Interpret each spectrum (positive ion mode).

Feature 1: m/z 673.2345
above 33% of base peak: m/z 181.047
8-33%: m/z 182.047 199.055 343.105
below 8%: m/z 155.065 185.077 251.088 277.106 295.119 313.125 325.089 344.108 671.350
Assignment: Tentative composition C30H41O17+. A better scan would help confirm this. Much of the strong signal is not assigned to this ion. RT = 2.7 min

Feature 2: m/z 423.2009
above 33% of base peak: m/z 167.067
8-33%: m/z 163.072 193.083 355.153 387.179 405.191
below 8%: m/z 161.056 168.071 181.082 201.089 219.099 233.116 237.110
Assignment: Composition C22H31O8+; not identified further. Much of the strong signal is not assigned to this ion. RT = 2.7 min

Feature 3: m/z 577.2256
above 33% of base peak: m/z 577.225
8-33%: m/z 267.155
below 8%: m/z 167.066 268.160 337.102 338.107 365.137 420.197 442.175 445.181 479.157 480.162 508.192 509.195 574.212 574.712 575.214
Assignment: C27H38NaO12+; most likely C27H38O12 as [M+Na]+. No structure assigned. Likely class: Lignan glycosides. This ion alone may not settle the call. Confidence 0.86. RT = 2.7 min.
Peak assignments: m/z 167.066 C7H12NaO3+; m/z 337.102 C18H18NaO5+; m/z 445.181 C22H30NaO8+; m/z 479.157 C23H27O11+ loss of C4H11NaO; m/z 577.225 C27H38NaO12+ (precursor)

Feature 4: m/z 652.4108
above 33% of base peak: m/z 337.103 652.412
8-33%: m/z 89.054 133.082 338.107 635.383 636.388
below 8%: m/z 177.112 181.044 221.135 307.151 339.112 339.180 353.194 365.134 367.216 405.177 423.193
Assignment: Tentative composition C28H62NO15+. RT = 2.7 min

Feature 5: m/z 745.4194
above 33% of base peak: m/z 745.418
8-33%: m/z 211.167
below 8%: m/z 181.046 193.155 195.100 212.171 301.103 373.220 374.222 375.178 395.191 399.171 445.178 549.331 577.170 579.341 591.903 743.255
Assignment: [M+Na]+ of C32H66O17, probably HO-PEG16-OH, OCCOCCOCCOCCOCCOCCOCCOCCOCCOCCOCCOCCOCCOCCOCCOCCO. This ion alone may not settle the call. Confidence 0.77. RT = 2.8 min.
Peak assignments: m/z 193.155 C11H22NaO+; m/z 395.191 C17H31O10+; m/z 745.418 C32H66NaO17+ (precursor)

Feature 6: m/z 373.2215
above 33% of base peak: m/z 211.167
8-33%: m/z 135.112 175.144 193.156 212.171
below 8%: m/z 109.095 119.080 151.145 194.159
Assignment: C19H33O7+; most likely C19H32O7 as [M+H]+. No structure assigned. A better scan would help confirm this. Confidence 0.75. RT = 2.8 min.
Peak assignments: m/z 193.156 C13H21O+; m/z 211.167 C13H23O2+

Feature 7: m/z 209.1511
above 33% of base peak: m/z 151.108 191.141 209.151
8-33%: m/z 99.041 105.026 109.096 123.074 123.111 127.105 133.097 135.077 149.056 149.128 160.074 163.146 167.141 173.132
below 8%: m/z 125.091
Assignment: Tentative composition C11H22NaO2+. Confidence 0.69. RT = 2.7 min.
Chance of each structure for C11H22O2 [M+Na]+: Octanal propyleneglycol acetal, CCCCCCCC1OCC(C)O1 0.21; other 0.79
Peak assignments: m/z 99.041 C3H8NaO2+; m/z 135.077 C7H12NaO+ loss of C4H10O; m/z 151.108 C8H16NaO+ loss of C3H6O; m/z 167.141 C9H20NaO+ loss of C2H2O; m/z 191.141 C11H20NaO+ loss of H2O; m/z 209.151 C11H22NaO2+ (precursor)

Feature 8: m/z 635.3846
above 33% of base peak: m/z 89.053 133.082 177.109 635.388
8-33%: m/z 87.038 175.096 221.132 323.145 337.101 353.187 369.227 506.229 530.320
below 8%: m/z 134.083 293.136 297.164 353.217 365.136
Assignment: Tentative composition C28H59O15+. A better scan would help confirm this. Much of the strong signal is not assigned to this ion. RT = 2.7 min

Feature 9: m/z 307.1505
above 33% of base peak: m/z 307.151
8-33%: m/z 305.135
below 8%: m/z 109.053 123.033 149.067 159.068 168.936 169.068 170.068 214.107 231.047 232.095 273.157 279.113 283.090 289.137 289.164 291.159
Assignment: Tentative composition C15H24NaO5+. A better scan would help confirm this. RT = 2.8 min

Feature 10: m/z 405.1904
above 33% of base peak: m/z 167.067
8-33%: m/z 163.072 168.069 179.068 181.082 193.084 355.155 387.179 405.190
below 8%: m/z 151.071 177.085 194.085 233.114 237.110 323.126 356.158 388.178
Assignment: Composition C22H29O7+; not identified further. A better scan would help confirm this. Much of the strong signal is not assigned to this ion. RT = 2.7 min

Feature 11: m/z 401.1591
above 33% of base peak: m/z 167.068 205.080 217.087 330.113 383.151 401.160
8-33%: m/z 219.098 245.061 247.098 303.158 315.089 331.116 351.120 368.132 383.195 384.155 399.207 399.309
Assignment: Tentative composition C22H25O7+. RT = 2.7 min

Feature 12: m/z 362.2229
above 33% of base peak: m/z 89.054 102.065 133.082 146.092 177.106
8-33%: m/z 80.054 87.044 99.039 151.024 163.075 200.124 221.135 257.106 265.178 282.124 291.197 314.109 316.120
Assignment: Fragments with one fitting formula: 87.044 C4H7O2+. Formula: undetermined. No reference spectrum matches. RT = 2.8 min

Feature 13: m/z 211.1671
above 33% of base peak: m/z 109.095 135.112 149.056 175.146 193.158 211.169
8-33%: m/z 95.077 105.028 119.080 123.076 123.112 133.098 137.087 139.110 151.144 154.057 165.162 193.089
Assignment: C13H23O2+; most likely C13H22O2 as [M+H]+. No structure assigned. Much of the strong signal is not assigned to this ion. RT = 2.8 min

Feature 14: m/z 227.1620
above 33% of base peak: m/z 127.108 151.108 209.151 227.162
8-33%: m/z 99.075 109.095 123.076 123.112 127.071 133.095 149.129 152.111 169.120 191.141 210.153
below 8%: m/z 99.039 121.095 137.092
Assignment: Composition C13H23O3+; not identified further. A better scan would help confirm this. RT = 2.7 min

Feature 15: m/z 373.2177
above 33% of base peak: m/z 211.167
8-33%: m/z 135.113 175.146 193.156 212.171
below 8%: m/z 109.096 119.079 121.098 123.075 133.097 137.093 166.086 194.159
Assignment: [M+H]+ of C19H32O7; a weak lead is CC1=C(CCC(C)OC2OC(CO)C(O)C(O)C2O)C(C)(C)CC(=O)C1 or something close to it. Likely class: Fatty Acyls. A better scan would help confirm this. Confidence 0.51. RT = 2.8 min.
Chance of each structure for C19H32O7 [M+H]+: CC1=C(CCC(C)OC2OC(CO)C(O)C(O)C2O)C(C)(C)CC(=O)C1 0.51; other 0.49
Peak assignments: m/z 175.146 C13H19+; m/z 193.156 C13H21O+; m/z 211.167 C13H23O2+

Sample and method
Source: Homo sapiens
MS platform: maXis
Clinical group: healthy
Material: skin
Title: DrugMetabolism
Keywords: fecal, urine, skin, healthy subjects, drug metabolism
